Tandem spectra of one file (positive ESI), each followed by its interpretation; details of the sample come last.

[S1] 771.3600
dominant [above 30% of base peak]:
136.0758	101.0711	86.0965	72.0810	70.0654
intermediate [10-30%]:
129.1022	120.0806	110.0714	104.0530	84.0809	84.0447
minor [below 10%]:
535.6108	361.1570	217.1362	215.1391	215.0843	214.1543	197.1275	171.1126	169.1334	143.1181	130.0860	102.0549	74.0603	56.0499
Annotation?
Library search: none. No formula scored well. By mass alone: 136.0758 C8H10NO+, 101.0711 C4H9N2O+, 86.0965 C5H12N+, 72.0810 C4H10N+, 70.0654 C4H8N+. Retention 205 s.

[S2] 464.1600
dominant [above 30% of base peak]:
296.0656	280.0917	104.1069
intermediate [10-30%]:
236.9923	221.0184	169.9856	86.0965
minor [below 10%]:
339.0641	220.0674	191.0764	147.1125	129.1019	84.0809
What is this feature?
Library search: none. No formula scored well. By mass alone: 147.1125 C6H15N2O2+, 104.1069 C5H14NO+, 86.0965 C5H12N+, 84.0809 C5H10N+. Retention 15 s.

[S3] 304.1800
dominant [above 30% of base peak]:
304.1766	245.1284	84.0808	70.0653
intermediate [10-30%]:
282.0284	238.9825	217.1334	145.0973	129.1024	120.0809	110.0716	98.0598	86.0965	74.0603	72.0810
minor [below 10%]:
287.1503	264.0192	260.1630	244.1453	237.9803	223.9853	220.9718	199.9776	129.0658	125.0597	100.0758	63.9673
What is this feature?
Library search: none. No formula scored well. By mass alone: 120.0809 C8H10N+, 86.0965 C5H12N+, 84.0808 C5H10N+, 74.0603 C3H8NO+, 70.0653 C4H8N+. Retention 77 s.

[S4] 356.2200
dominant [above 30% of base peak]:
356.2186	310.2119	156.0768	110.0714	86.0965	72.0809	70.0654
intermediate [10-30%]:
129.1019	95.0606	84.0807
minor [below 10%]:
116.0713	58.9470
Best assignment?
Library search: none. No formula scored well. By mass alone: 156.0768 C6H10N3O2+, 110.0714 C5H8N3+, 86.0965 C5H12N+, 72.0809 C4H10N+, 70.0654 C4H8N+. Retention 98 s.

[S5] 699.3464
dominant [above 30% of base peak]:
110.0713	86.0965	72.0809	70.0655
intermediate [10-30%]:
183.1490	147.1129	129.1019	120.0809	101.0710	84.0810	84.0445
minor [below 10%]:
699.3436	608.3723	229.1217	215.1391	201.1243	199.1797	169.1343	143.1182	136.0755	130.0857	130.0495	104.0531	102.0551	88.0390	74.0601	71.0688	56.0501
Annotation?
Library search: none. No formula scored well. By mass alone: 120.0809 C8H10N+, 110.0713 C5H8N3+, 86.0965 C5H12N+, 72.0809 C4H10N+, 70.0655 C4H8N+. Retention 172 s.

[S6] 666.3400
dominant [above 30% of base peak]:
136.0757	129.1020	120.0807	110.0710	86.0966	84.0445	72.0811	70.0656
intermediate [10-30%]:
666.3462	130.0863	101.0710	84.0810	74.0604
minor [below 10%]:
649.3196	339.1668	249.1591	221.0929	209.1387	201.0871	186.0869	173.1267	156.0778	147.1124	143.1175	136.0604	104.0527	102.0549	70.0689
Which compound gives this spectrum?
C28H49N7NaO10+; most likely C28H49N7O10 as [M+Na]+. No structure assigned. This ion alone may not settle the call. Retention 155 s.

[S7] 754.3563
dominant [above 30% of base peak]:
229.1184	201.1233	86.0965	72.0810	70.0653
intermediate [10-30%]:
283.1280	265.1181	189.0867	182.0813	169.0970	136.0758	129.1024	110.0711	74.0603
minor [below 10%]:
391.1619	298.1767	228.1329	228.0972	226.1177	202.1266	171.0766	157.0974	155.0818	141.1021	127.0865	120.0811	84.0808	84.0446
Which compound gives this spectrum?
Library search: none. No formula scored well. By mass alone: 136.0758 C8H10NO+, 86.0965 C5H12N+, 74.0603 C3H8NO+, 72.0810 C4H10N+, 70.0653 C4H8N+. Retention 156 s.

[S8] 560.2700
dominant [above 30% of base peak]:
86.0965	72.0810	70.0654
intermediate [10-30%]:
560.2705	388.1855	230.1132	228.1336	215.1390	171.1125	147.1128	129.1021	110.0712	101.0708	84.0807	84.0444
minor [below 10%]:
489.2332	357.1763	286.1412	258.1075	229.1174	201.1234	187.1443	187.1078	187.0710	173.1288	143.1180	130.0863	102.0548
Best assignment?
Tentative composition C25H39N5NaO8+. This ion alone may not settle the call. Retention 125 s.

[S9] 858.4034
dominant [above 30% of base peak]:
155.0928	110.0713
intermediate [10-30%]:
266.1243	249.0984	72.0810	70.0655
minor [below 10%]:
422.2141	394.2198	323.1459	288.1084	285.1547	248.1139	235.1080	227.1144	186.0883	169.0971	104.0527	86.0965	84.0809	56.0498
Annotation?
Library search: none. No formula scored well. By mass alone: 155.0928 C6H11N4O+, 110.0713 C5H8N3+, 86.0965 C5H12N+, 72.0810 C4H10N+, 70.0655 C4H8N+. Retention 156 s.

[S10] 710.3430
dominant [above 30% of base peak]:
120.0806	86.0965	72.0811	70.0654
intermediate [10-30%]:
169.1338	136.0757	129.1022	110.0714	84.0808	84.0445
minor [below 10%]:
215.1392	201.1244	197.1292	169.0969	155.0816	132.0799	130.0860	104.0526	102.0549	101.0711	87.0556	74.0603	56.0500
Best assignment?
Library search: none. Formula candidates: C41H48N3O8+ (95% of fragment height). By mass alone: 120.0806 C8H10N+, 110.0714 C5H8N3+, 86.0965 C5H12N+, 72.0811 C4H10N+, 70.0654 C4H8N+. Retention 211 s.

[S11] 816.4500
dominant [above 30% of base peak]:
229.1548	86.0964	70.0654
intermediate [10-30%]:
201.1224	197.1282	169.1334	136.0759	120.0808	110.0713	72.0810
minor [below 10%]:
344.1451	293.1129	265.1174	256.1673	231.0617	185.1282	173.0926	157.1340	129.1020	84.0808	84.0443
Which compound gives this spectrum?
Assigned ions: 229.1548 C11H21N2O3+, 86.0964 C5H12N+, 70.0654 C4H8N+. C40H62N7O11+; most likely C40H61N7O11 as [M+H]+. No structure assigned. Likely class: Carboxylic acids and derivatives. Retention 209 s.

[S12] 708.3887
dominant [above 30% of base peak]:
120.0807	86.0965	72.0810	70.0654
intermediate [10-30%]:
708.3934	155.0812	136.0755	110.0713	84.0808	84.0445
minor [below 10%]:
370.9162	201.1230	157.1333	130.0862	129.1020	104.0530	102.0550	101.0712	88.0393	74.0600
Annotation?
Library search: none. Formula candidates: C32H58N3O14+ (92% of fragment height). By mass alone: 120.0807 C8H10N+, 110.0713 C5H8N3+, 86.0965 C5H12N+, 72.0810 C4H10N+, 70.0654 C4H8N+. Retention 198 s.

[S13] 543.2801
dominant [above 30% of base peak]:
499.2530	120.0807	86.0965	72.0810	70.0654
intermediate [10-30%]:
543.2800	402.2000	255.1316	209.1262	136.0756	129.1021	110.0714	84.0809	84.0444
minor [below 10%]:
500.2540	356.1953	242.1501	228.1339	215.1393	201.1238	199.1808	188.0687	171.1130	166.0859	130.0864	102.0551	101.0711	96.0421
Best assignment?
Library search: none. No formula scored well. By mass alone: 136.0756 C8H10NO+, 120.0807 C8H10N+, 86.0965 C5H12N+, 72.0810 C4H10N+, 70.0654 C4H8N+. Retention 179 s.

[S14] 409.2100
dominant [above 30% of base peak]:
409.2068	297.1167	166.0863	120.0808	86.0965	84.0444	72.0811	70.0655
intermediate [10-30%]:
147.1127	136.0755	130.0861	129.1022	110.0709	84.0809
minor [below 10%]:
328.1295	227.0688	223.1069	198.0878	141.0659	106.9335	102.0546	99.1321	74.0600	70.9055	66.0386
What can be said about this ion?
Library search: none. No formula scored well. By mass alone: 120.0808 C8H10N+, 86.0965 C5H12N+, 84.0444 C4H6NO+, 72.0811 C4H10N+, 70.0655 C4H8N+. Retention 59 s.

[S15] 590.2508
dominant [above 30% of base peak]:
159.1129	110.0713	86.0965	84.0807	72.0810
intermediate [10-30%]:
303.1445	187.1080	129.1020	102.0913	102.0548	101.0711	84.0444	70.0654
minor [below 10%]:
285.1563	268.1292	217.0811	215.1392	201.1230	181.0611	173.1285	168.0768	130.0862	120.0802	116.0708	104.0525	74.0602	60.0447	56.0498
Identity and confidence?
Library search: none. No formula scored well. By mass alone: 159.1129 C7H15N2O2+, 110.0713 C5H8N3+, 86.0965 C5H12N+, 84.0807 C5H10N+, 72.0810 C4H10N+. Retention 131 s.

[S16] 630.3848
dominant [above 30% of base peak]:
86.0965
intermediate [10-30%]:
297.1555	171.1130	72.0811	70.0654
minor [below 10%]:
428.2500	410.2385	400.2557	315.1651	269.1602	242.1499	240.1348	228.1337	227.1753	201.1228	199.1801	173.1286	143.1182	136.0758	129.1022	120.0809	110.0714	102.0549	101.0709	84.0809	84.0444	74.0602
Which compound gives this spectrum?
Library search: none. Formula candidates: C33H52N5O7+ (100% of fragment height). By mass alone: 171.1130 C8H15N2O2+, 86.0965 C5H12N+, 84.0444 C4H6NO+, 72.0811 C4H10N+, 70.0654 C4H8N+. Retention 173 s.

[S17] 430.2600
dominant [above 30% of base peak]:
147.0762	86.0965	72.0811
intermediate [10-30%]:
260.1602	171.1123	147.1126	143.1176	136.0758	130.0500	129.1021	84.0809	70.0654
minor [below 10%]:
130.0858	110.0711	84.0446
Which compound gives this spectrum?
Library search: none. No formula scored well. By mass alone: 147.0762 C5H11N2O3+, 143.1176 C7H15N2O+, 86.0965 C5H12N+, 72.0811 C4H10N+, 70.0654 C4H8N+. Retention 55 s.

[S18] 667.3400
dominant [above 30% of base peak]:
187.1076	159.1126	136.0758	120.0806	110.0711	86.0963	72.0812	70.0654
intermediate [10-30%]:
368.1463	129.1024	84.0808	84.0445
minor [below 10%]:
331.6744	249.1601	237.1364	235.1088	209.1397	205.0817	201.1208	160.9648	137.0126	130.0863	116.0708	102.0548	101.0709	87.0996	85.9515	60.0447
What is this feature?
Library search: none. No formula scored well. By mass alone: 159.1126 C7H15N2O2+, 136.0758 C8H10NO+, 86.0963 C5H12N+, 72.0812 C4H10N+, 70.0654 C4H8N+. Retention 148 s.

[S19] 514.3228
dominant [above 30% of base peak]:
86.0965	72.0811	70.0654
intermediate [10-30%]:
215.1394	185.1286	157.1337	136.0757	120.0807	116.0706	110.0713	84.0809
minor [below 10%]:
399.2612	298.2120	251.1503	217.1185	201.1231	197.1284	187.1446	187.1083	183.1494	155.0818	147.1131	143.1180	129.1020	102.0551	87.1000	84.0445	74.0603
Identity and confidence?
Tentative composition C24H44N5O7+. This ion alone may not settle the call. Retention 165 s.

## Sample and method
Sample origin: Mus musculus
Acquired on: Q Exactive
Method: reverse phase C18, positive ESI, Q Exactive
Extract: methanol-water (1:1)
Material: caecum
Study: ABX 3D Mouse Plates 1-16
Accession: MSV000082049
